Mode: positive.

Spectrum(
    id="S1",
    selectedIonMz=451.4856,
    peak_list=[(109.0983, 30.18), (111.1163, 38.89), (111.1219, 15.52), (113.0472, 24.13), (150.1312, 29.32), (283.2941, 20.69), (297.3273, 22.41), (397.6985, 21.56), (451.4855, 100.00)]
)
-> The ion is C31H63O+. Another ion of the same compound would help confirm this. Observed at 6.7 min. Energy setting: 20.

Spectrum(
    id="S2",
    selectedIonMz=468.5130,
    peak_list=[(111.0922, 2.05), (111.1163, 29.03, "C8H15+"), (114.0925, 1.62), (125.1276, 3.96), (125.1334, 11.18, "C9H17+"), (139.1472, 1.62), (167.1786, 3.93), (189.1680, 1.71), (196.8996, 6.66), (237.2603, 2.31), (242.2523, 2.47), (242.2636, 2.82), (295.3213, 4.18), (298.3277, 1.71), (311.3305, 3.50), (339.3655, 3.33), (393.9668, 1.88), (424.7369, 1.54), (448.8186, 1.62), (451.1545, 4.18), (451.4305, 1.71), (451.4884, 100.00, "C31H63O+ (NH3 lost)"), (451.5200, 6.81), (452.4776, 17.72), (452.5050, 27.08), (453.4967, 2.13), (454.5167, 1.62)]
)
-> The ion is C31H66NO+. A better scan would help confirm this. Observed at 6.7 min. Energy setting: 20.

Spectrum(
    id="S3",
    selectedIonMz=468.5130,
    peak_list=[(111.1152, 33.76), (123.1134, 1.18), (125.1263, 3.21), (125.1339, 7.06), (139.1548, 4.13), (183.2070, 1.64), (223.2422, 1.18), (226.2621, 1.97), (241.2588, 4.33), (324.3123, 9.18), (451.1715, 1.44), (451.4084, 3.67), (451.4908, 100.00, "C31H63O+ (NH3 lost)"), (452.4666, 5.02), (452.4926, 34.11), (453.4829, 2.89), (453.5099, 1.44), (455.9406, 18.95), (455.9993, 1.31)]
)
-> Ion formula probably C31H66NO+. Observed at 6.8 min. Energy setting: 20.

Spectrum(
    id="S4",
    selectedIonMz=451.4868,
    peak_list=[(111.1167, 100.00, "C8H15+"), (125.1365, 19.36), (333.1892, 17.42)]
)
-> Tentatively the lipid FOH 31:1 (C31H62O, [M+H]+). Observed at 6.8 min. Energy setting: 20.

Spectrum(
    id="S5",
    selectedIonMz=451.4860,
    peak_list=[(111.1178, 100.00, "C8H15+"), (125.1321, 28.58, "C9H17+"), (141.1618, 25.57)]
)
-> Tentatively the lipid FOH 31:1 (C31H62O, [M+H]+). Observed at 6.8 min. Energy setting: 20.

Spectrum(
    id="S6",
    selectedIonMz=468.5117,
    peak_list=[(111.1161, 24.85, "C8H15+"), (112.1159, 2.10), (112.1256, 3.78), (125.1317, 17.36, "C9H17+"), (139.1545, 1.40), (141.1657, 1.61), (142.1668, 1.40), (142.8586, 1.89), (154.1680, 2.66), (165.1657, 3.01), (167.1895, 1.61), (182.2000, 1.54), (183.2015, 1.33), (361.2657, 1.96), (442.7094, 1.26), (451.3459, 9.24), (451.4114, 2.38), (451.4352, 2.87), (451.4669, 24.87), (451.4852, 100.00, "C31H63O+ (NH3 lost)"), (452.4248, 1.61), (452.4912, 47.44), (453.4941, 5.46), (453.5167, 3.36), (459.8038, 1.40)]
)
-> Ion formula probably C31H66NO+. A better scan would help confirm this. Observed at 6.8 min. Energy setting: 20.

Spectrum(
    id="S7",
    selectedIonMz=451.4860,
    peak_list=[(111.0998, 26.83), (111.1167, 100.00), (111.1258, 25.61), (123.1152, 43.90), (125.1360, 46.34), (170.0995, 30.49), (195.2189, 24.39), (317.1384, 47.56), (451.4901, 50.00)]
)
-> The ion is C31H63O+. Another ion of the same compound would help confirm this. Observed at 6.8 min. Energy setting: 20.

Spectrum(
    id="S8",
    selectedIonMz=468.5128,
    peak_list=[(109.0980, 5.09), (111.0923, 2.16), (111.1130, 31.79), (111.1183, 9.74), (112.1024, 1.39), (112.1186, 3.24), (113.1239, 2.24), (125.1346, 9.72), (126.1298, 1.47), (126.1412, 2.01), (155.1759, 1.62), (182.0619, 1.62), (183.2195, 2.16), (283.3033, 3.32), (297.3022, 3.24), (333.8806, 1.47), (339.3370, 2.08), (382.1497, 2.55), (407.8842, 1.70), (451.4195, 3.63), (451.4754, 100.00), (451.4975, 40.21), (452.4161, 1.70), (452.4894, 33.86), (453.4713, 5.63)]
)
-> The ion is C31H66NO+. A better scan would help confirm this. Much of the strong signal is not assigned to this ion. Observed at 6.8 min. Energy setting: 20.

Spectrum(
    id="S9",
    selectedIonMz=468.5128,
    peak_list=[(109.1000, 1.93), (111.1173, 26.29, "C8H15+"), (112.1182, 1.54), (125.1292, 8.75), (125.1410, 1.42), (139.1418, 1.16), (139.1539, 1.48), (141.1640, 1.16), (155.1781, 1.48), (267.0143, 1.87), (283.3027, 1.74), (292.9532, 2.45), (307.0226, 1.22), (335.3707, 1.22), (341.1998, 1.54), (375.2093, 1.67), (433.4708, 1.16), (450.8861, 1.16), (451.4873, 100.00, "C31H63O+ (NH3 lost)"), (452.4236, 1.16), (452.4922, 39.45), (453.3929, 1.16), (453.4912, 4.44)]
)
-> Ion formula probably C31H66NO+. A better scan would help confirm this. Observed at 6.8 min. Energy setting: 20.

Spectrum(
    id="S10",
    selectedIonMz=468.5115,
    peak_list=[(109.1031, 1.16), (111.1130, 12.92), (111.1213, 3.32), (112.1160, 1.22), (113.0611, 1.80), (123.1229, 1.54), (125.0726, 1.99), (125.1272, 2.82), (125.1389, 1.35), (126.1311, 1.54), (139.1432, 1.16), (171.1337, 1.16), (181.1875, 1.28), (239.1180, 1.35), (269.2801, 1.28), (274.0190, 1.16), (303.7820, 1.22), (405.9304, 6.48), (449.4718, 1.93), (451.4858, 100.00, "C31H63O+ (NH3 lost)"), (451.5383, 1.16), (452.4889, 28.69), (453.4915, 5.78), (453.7653, 1.16), (454.4906, 1.35)]
)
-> Ion formula probably C31H66NO+. A better scan would help confirm this. Observed at 6.8 min. Energy setting: 20.

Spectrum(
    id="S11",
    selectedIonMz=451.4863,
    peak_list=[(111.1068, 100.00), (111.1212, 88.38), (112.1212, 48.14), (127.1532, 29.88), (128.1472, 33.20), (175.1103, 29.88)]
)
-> Ion formula probably C31H63O+. Another ion of the same compound would help confirm this. Much of the strong signal is not assigned to this ion. Observed at 6.8 min. Energy setting: 20.

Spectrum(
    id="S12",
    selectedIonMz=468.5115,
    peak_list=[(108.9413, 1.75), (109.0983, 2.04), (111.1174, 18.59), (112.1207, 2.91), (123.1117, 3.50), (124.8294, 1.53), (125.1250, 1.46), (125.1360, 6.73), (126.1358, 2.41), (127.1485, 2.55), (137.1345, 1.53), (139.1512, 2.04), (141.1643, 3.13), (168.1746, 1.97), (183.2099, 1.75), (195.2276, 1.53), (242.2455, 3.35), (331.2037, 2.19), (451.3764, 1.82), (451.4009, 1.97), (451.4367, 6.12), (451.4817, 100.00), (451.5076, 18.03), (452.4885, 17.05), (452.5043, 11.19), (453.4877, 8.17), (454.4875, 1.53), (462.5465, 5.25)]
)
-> The ion is C31H66NO+. A better scan would help confirm this. Observed at 6.8 min. Energy setting: 20.

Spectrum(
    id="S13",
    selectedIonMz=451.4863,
    peak_list=[(111.1174, 100.00, "C8H15+"), (112.1166, 10.39), (112.1241, 9.94), (125.1366, 24.30), (295.2797, 20.45), (332.8343, 11.60), (451.4887, 56.49, "C31H63O+ precursor")]
)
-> Tentatively the lipid FOH 31:1 (C31H62O, [M+H]+). Observed at 6.8 min. Energy setting: 20.

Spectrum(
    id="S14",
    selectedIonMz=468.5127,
    peak_list=[(109.1003, 2.10), (111.1147, 21.36), (112.1229, 4.64), (113.1346, 2.23), (122.1433, 3.22), (123.1186, 1.67), (125.1319, 6.98, "C9H17+"), (142.0369, 4.45), (147.0797, 1.30), (147.1193, 1.24), (153.1632, 1.61), (182.1384, 4.45), (184.0668, 1.36), (196.2074, 1.11), (223.2381, 1.24), (283.3042, 6.00), (295.1576, 1.17), (362.8376, 1.11), (451.4300, 5.32), (451.4868, 100.00, "C31H63O+ (NH3 lost)"), (452.3902, 5.32), (452.4915, 21.09), (453.4636, 1.48), (453.4933, 12.43)]
)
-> The ion is C31H66NO+. A better scan would help confirm this. Observed at 6.8 min. Energy setting: 20.
Candidates for C31H65NO [M+H]+, with the chance of each: 31-aminohentriacontan-1-ol, NCCCCCCCCCCCCCCCCCCCCCCCCCCCCCCCO 12%; not listed 88%

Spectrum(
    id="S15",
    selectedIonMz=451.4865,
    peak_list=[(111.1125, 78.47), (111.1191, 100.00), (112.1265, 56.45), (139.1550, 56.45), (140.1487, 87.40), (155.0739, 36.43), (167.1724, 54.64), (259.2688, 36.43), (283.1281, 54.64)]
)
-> Ion formula probably C31H63O+. Another ion of the same compound would help confirm this. Much of the strong signal is not assigned to this ion. Observed at 6.8 min. Energy setting: 20.

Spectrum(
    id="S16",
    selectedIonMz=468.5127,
    peak_list=[(111.1172, 20.08, "C8H15+"), (125.1319, 10.47, "C9H17+"), (139.1545, 5.79), (155.9477, 2.04), (181.1929, 3.74), (195.2156, 2.27), (263.2843, 2.95), (349.3913, 2.04), (451.3608, 2.27), (451.4154, 6.58), (451.4846, 100.00, "C31H63O+ (NH3 lost)"), (451.5281, 2.61), (452.4876, 14.00), (452.5072, 4.31), (453.4879, 4.20), (453.5238, 8.39), (455.9145, 2.16)]
)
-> The ion is C31H66NO+. A better scan would help confirm this. Observed at 6.8 min. Energy setting: 20.

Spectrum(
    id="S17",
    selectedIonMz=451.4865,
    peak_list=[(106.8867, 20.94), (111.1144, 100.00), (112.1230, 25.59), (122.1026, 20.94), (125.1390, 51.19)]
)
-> The ion is C31H63O+. Another ion of the same compound would help confirm this. Much of the strong signal is not assigned to this ion. Observed at 6.8 min. Energy setting: 20.

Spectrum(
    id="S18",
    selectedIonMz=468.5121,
    peak_list=[(111.1094, 6.00), (111.1195, 27.05), (112.1185, 6.37), (119.0830, 2.55), (125.1320, 15.56, "C9H17+"), (129.0980, 2.55), (139.1451, 5.06), (139.1532, 4.28), (153.1367, 7.64), (155.8799, 2.55), (169.2069, 2.83), (201.9068, 2.83), (212.1489, 2.69), (283.2974, 3.68), (296.2545, 3.68), (450.3694, 2.83), (451.4864, 100.00, "C31H63O+ (NH3 lost)"), (452.4913, 15.16), (453.5101, 9.06)]
)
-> Ion formula probably C31H66NO+. A better scan would help confirm this. Observed at 6.8 min. Energy setting: 20.

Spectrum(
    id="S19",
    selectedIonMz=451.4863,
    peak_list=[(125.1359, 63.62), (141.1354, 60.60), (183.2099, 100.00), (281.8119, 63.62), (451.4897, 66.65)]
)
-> The ion is C31H63O+. Another ion of the same compound would help confirm this. Much of the strong signal is not assigned to this ion. Observed at 6.8 min. Energy setting: 20.

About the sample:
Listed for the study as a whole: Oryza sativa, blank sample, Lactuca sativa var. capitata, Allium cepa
Mass spectrometer: Waters Xevo G2 Q-Tof
Run details: tissue: leaf, stem; growth med: soil (promix and vermiculite); organism: Allium cepa; cultivar: Aichiwase white
Project: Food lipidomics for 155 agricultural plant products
